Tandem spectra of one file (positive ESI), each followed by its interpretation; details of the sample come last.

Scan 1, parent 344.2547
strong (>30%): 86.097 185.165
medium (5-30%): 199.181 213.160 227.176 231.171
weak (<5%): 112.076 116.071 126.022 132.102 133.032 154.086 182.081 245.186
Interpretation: [M+H]+ of C17H33N3O4; a weak lead is Val-Leu-Ile, CCC(C)C(NC(=O)C(CC(C)C)NC(=O)C(N)C(C)C)C(=O)O or something close to it. Likely class: Polypeptides. Confidence 0.51. RT = 2.2 min

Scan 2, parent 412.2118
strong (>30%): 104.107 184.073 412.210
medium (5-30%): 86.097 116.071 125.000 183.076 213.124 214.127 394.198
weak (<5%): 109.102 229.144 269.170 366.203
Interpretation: Peaks explained: 184.073 C5H15NO4P+, 104.107 C5H14NO+. A weak lead: LPC 9:1;O, C17H34NO8P, [M+H]+. Confidence 0.74. RT = 2.2 min

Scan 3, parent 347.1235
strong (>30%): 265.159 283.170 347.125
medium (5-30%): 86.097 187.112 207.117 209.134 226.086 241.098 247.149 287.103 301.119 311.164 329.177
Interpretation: Probably not a sample metabolite as such: calcium adduct ion, CaC13H25NO7+. Confidence 0.51. RT = 2.2 min

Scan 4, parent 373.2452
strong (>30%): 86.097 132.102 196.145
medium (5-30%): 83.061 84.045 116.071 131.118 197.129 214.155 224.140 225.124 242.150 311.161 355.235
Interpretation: Losses from the precursor: H2O to 355.235. [M+H]+ of C17H32N4O5; a weak lead is Gln-Leu-Ile, CCC(C)C(NC(=O)C(CC(C)C)NC(=O)C(N)CCC(N)=O)C(=O)O or something close to it. Confidence 0.51. RT = 2.2 min

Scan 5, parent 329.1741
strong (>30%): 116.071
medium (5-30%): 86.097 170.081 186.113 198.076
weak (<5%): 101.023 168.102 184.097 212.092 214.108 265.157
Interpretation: Small ions: 116.071 C5H10NO2+, 86.097 C5H12N+. Formula: undetermined. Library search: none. RT = 2.3 min

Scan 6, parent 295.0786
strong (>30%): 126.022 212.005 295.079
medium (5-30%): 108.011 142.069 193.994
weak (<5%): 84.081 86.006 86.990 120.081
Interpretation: [M+H]+ of C10H18N2O4S2; best candidate, uncertain: CCC(C)C1=NC(C(=O)NCCS(=O)(=O)O)CS1. Confidence 0.50. RT = 2.2 min.
Structure candidates for C10H18N2O4S2 [M+H]+, most likely first: CCC(C)C1=NC(C(=O)NCCS(=O)(=O)O)CS1 (50%); none of these (50%)

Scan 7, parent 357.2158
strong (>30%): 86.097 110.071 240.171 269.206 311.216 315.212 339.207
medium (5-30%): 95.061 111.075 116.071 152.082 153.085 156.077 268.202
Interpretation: Small ions: 156.077 C6H10N3O2+, 152.082 C7H10N3O+, 116.071 C5H10NO2+, 110.071 C5H8N3+, 95.061 C5H7N2+, 86.097 C5H12N+. Formula: undetermined. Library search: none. RT = 2.1 min

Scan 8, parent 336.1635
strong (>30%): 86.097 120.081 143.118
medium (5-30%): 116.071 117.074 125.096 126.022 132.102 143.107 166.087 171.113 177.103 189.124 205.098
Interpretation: Small ions: 171.113 C8H15N2O2+, 143.107 C8H15O2+, 132.102 C6H14NO2+, 125.096 C8H13O+, 120.081 C8H10N+, 116.071 C5H10NO2+, 86.097 C5H12N+. Formula: undetermined. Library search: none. RT = 2.3 min

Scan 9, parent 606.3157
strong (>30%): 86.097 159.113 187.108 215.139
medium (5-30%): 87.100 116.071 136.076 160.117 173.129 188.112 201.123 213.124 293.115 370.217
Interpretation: C29H44N5O9+; most likely C29H43N5O9 as [M+H]+. No structure assigned. Likely class: Polypeptides. This scan alone may not settle the call. Confidence 0.83. RT = 2.2 min.
Structure candidates for C29H43N5O9 [M+H]+, most likely first: CC(C)C(NC(=O)C1CCCN1C(=O)C(NC(=O)C(CCC(=O)O)NC(=O)C(N)Cc1ccc(O)cc1)C(C)C)C(=O)O (in silico) (16%); none of these (84%)

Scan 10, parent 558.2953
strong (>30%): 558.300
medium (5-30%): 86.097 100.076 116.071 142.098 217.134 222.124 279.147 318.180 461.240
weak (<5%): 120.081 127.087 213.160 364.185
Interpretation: Small ions: 142.098 C6H12N3O+, 127.087 C6H11N2O+, 120.081 C8H10N+, 116.071 C5H10NO2+, 100.076 C5H10NO+, 86.097 C5H12N+. Formula: undetermined. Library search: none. RT = 2.2 min

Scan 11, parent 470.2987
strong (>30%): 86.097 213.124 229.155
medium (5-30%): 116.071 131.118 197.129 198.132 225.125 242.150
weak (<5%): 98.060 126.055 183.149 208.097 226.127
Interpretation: Main product ions: 242.150 C11H20N3O3+, 229.155 C11H21N2O3+, 213.124 C10H17N2O3+, 131.118 C6H15N2O+, 116.071 C5H10NO2+, 86.097 C5H12N+. Ion formula probably C22H40N5O6+. Confidence 0.81. RT = 2.2 min

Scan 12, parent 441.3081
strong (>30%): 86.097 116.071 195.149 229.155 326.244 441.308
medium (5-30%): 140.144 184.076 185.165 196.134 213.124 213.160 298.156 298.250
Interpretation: C22H41N4O5+; most likely C22H40N4O5 as [M+H]+. No structure assigned. Confidence 0.74. RT = 2.2 min

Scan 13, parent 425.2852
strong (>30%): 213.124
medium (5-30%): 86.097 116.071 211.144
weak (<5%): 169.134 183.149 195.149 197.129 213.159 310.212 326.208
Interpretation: Small ions: 116.071 C5H10NO2+, 86.097 C5H12N+. Ranked ion formulas (unconfirmed): C19H41N2O8+ 0.09. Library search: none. RT = 2.2 min

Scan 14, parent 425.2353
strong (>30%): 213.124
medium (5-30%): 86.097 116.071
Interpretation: Possibly a dimer of the ion at 213.124. Small ions: 116.071 C5H10NO2+, 86.097 C5H12N+. Formula: undetermined. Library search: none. RT = 2.1 min

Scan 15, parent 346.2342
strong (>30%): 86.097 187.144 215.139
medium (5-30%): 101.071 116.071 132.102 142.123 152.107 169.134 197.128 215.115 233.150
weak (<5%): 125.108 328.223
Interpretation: Main product ions: 233.150 C10H21N2O4+, 215.139 C10H19N2O3+, 187.144 C9H19N2O2+, 86.097 C5H12N+. [M+H]+ of C16H31N3O5; a weak lead is Thr-Leu-Ile, CCC(C)C(NC(=O)C(CC(C)C)NC(=O)C(N)C(C)O)C(=O)O or something close to it. Likely class: Polypeptides. Confidence 0.52. RT = 2.2 min.
Structure candidates for C16H31N3O5 [M+H]+, most likely first: Thr-Ile-Ile, CCC(C)C(NC(=O)C(NC(=O)C(N)C(C)O)C(C)CC)C(=O)O (13%); Thr-Ile-Leu, CCC(C)C(NC(=O)C(N)C(C)O)C(=O)NC(CC(C)C)C(=O)O (7%); Thr-Leu-Ile, CCC(C)C(NC(=O)C(CC(C)C)NC(=O)C(N)C(C)O)C(=O)O (5%); none of these (75%)

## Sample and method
Sample origin: Mus musculus
Acquired on: Q Exactive
Material: feces
Title: IHCair BSH mouse fecal QE
Repository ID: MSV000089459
